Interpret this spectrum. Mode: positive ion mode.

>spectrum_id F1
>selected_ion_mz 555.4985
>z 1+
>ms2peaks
79.0544 , 9 C6H7+ | 81.0700 , 85 C6H9+ |
83.0856 , 43 C6H11+ | 85.1015 , 6 C6H13+ |
87.0441 , 5 C4H7O2+ | 89.0597 , 10 |
91.0546 , 4 C7H7+ | 93.0699 , 17 C7H9+ |
95.0855 , 100 C7H11+ | 97.1012 , 36 C7H13+ |
100.0436 , 4 | 105.0700 , 12 C8H9+ |
107.0701 , 9 C4H11O3+ | 107.0854 , 16 C8H11+ |
109.1012 , 74 C8H13+ | 111.1168 , 20 C8H15+ |
119.0852 , 5 C9H11+ | 121.1014 , 20 |
123.1168 , 34 C9H15+ | 135.1166 , 31 C10H15+ |
137.1327 , 16 C10H17+ | 139.1117 , 5 C9H15O+ |
147.1167 , 6 C11H15+ | 149.1324 , 22 C11H17+ |
151.1484 , 7 C11H19+ | 163.1480 , 9 C12H19+ |
387.4013 , 7 | 413.4146 , 39 |
431.4244 , 35 | 449.4269 , 7 |
521.9785 , 5
$$$$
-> Tentatively the lipid MG 31:1;O (C34H66O5, [M+H]+). Retention time: 10.1 min.

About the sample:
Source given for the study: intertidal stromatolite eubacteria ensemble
Instrument: Q Exactive
Preparation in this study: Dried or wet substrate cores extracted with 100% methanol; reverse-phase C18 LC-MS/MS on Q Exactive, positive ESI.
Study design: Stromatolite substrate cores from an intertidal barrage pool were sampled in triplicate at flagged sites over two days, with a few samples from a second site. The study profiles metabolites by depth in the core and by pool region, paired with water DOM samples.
Material: stromatolite substrate core
Setting: Middle of pool
Method: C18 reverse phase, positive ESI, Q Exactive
Core depth: middle
Time: day 2
Extract: methanol (100%)
Study: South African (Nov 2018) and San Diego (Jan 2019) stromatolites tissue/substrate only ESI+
